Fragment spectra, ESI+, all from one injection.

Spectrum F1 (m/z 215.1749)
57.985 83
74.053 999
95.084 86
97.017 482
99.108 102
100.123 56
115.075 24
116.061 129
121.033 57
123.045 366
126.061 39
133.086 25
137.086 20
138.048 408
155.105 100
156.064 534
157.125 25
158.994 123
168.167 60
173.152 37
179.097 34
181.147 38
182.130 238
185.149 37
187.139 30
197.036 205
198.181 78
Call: The ion is C11H23N2O2+. A better scan would help confirm this. Some main peaks are unassigned, so the spectrum may be mixed. Retention 4.0 min.

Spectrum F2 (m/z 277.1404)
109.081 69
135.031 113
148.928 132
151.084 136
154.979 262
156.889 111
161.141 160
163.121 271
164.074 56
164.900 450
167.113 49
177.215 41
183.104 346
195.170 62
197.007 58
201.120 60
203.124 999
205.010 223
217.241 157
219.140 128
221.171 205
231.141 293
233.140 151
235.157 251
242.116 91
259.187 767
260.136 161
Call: The ion is C14H22NaO4+. Another ion of the same compound would help confirm this. Some main peaks are unassigned, so the spectrum may be mixed. Retention 3.5 min.

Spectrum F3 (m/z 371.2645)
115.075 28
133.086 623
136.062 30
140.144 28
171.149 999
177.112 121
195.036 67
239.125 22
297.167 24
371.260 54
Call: Fragments with one fitting formula: 171.149 C9H19N2O+, 133.086 C6H13O3+. Possible markers: 133.086 (polyethylene glycol unit). Candidate ion formulas, none certain: C18H35N4O4+ (75% of fragment height). If right, neutral C18H34N4O4, [M+H]+. Retention 3.8 min.

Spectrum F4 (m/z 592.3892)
99.080 180 "C6H11O+"
107.070 23
131.070 52 "C6H11O3+"
133.086 999 "C6H13O3+"
141.091 21
143.107 225 "C8H15O2+"
151.096 48 "C6H15O4+"
175.096 37
177.112 239 "C8H17O4+"
187.133 153 "C10H19O3+"
195.123 56 "C8H19O5+"
231.159 84 "C12H23O4+"
239.150 34
575.363 27
Call: Best ion formula, uncertain: C26H58NO13+. Estimated probability 0.62. Retention 4.1 min.
Candidates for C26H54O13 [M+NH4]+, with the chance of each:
- OCCOCCOCCOCCOCCOCCCCOCCOCCOCCOCCOCCOCCO, p=13%
- not listed, p=87%

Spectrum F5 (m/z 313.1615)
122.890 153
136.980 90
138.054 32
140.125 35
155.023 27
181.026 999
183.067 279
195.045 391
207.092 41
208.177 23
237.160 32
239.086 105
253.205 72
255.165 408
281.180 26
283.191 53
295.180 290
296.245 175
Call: Best ion formula, uncertain: C14H26NaO6+. A better scan would help confirm this. Some main peaks are unassigned, so the spectrum may be mixed. Retention 4.0 min.

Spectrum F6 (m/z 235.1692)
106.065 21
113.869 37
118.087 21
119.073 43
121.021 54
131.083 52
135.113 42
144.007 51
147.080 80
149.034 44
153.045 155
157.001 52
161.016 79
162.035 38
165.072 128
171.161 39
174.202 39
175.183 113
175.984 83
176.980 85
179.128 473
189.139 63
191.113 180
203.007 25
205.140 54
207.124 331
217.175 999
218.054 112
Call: Best ion formula, uncertain: C15H23O2+. A better scan would help confirm this. Some main peaks are unassigned, so the spectrum may be mixed. Retention 3.7 min.

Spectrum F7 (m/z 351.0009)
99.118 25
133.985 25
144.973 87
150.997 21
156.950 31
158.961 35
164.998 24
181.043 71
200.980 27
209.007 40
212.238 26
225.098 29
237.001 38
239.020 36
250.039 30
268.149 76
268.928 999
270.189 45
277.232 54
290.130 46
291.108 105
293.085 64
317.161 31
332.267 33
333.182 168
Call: Probably not a sample metabolite as such: salt cluster ion, C8H12O8Na5+. A better scan would help confirm this. Estimated probability 0.95. Retention 3.3 min.

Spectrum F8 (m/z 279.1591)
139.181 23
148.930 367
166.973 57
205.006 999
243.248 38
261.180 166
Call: Best ion formula, uncertain: C16H23O4+. A better scan would help confirm this. Some main peaks are unassigned, so the spectrum may be mixed. Retention 3.6 min.

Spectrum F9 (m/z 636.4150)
99.080 170 "C6H11O+"
131.070 54 "C6H11O3+"
133.086 999 "C6H13O3+"
143.107 192 "C8H15O2+"
151.096 39
177.112 242 "C8H17O4+"
187.133 134 "C10H19O3+"
195.122 29
221.138 26
231.160 41 "C12H23O4+"
239.149 37
346.379 23
359.168 20
Call: Best ion formula, uncertain: C28H62NO14+. Estimated probability 0.64. Retention 4.1 min.
Candidates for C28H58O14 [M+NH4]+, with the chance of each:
- OCCOCCOCCOCCOCCOCCOCCCCOCCOCCOCCOCCOCCOCCO (in silico), p=8%
- OCCOCCOCCOCCOCCOCCCCOCCOCCOCCOCCOCCOCCOCCO (in silico), p=3%
- not listed, p=89%

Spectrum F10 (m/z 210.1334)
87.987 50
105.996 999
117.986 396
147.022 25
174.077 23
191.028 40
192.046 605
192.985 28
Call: Best ion formula, uncertain: C8H20NO5+. A better scan would help confirm this. Some main peaks are unassigned, so the spectrum may be mixed. Retention 3.4 min.

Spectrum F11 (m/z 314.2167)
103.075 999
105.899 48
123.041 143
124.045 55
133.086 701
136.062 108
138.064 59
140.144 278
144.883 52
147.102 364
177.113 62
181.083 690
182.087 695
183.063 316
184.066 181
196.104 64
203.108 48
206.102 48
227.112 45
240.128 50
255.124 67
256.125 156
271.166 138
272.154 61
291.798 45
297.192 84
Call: Best ion formula, uncertain: C13H32NO7+. Retention 3.9 min.

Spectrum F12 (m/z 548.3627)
99.080 232 "C6H11O+"
133.086 999 "C6H13O3+"
138.885 34
143.107 263 "C8H15O2+"
161.056 42
177.113 243 "C8H17O4+"
187.133 239 "C10H19O3+"
195.123 51 "C8H19O5+"
226.811 39
231.158 52 "C12H23O4+"
245.222 42
246.285 35
357.079 40
404.808 36
407.283 36
409.862 37
418.405 37
509.617 38
520.206 56
Call: Likely formula C24H50O12 ([M+NH4]+, ion C24H54NO12+). Estimated probability 0.80. Retention 4.1 min.

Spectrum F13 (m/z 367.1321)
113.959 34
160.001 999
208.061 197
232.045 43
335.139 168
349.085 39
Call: The ion is C17H23N2O5S+. A better scan would help confirm this. Some main peaks are unassigned, so the spectrum may be mixed. Retention 3.7 min.

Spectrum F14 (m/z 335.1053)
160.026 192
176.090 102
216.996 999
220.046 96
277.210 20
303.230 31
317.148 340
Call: Likely Penicillin G, CC1(C)SC2C(NC(=O)Cc3ccccc3)C(=O)N2C1C(=O)O or a close isomer (C16H18N2O4S, [M+H]+). A better scan would help confirm this. Estimated probability 0.83. Retention 3.9 min.
Candidates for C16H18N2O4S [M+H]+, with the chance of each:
- Penicillin G, CC1(C)SC2C(NC(=O)Cc3ccccc3)C(=O)N2C1C(=O)O, p=83%
- benzylpenicillenic acid, CC(C)(S)C(NC=C1N=C(Cc2ccccc2)OC1=O)C(=O)O, p=3%
- not listed, p=14%

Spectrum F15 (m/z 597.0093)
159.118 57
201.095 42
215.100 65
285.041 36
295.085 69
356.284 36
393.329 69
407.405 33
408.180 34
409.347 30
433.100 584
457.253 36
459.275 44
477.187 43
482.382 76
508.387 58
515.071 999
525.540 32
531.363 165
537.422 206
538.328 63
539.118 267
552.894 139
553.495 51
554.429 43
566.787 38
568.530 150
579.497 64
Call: Probably not a sample metabolite as such: salt cluster ion, C14H21O14Na8+. A better scan would help confirm this. Estimated probability 0.92. Retention 3.3 min.

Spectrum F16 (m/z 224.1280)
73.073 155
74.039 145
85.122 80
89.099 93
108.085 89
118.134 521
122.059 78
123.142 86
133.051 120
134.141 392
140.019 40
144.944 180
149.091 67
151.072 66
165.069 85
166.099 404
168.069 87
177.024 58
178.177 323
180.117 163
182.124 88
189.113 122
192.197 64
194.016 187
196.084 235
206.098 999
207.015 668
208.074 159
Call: Best ion formula, uncertain: C12H18NO3+. A better scan would help confirm this. Some main peaks are unassigned, so the spectrum may be mixed. Retention 3.7 min.

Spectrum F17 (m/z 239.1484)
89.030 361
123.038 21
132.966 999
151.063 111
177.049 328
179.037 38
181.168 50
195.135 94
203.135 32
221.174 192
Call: The ion is C10H23O6+. A better scan would help confirm this. Some main peaks are unassigned, so the spectrum may be mixed. Retention 4.0 min.

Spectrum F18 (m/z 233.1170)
121.029 31
149.060 744 "C9H9O2+"
173.081 24
205.122 999 "C13H17O2+"
233.117 399 "precursor"
Call: Tentatively 5-(4-ethoxyphenyl)-3-methyl-5-oxopentanoic acid, CCOc1ccc(C(=O)CC(C)CC(=O)O)cc1 or a related isomer (C14H18O4, [M+H-H2O]+). Likely class: Organooxygen compounds. Estimated probability 0.52. Retention 3.4 min.
Candidates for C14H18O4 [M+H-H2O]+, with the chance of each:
- 5-(4-ethoxyphenyl)-3-methyl-5-oxopentanoic acid, CCOc1ccc(C(=O)CC(C)CC(=O)O)cc1, p=29%
- not listed, p=71%

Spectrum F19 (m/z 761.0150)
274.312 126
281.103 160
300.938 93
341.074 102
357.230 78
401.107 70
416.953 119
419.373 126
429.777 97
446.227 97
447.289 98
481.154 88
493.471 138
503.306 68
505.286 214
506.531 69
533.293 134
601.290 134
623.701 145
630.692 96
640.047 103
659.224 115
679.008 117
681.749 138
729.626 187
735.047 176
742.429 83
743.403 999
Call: Probably not a sample metabolite as such: salt cluster ion, C18H27O18Na10+. A better scan would help confirm this. Estimated probability 0.84. Retention 3.3 min.

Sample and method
Source: Homo sapiens
Acquired on: LTQ Orbitrap Velos
Study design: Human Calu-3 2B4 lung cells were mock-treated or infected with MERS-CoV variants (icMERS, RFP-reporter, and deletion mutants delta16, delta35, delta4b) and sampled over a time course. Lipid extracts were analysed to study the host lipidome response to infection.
Material: Calu-3 2B4 cells
Time: 12 hours
Method: lipidomics, positive mode
Treatment: MERS-CoV delta4b mutant infection
Project: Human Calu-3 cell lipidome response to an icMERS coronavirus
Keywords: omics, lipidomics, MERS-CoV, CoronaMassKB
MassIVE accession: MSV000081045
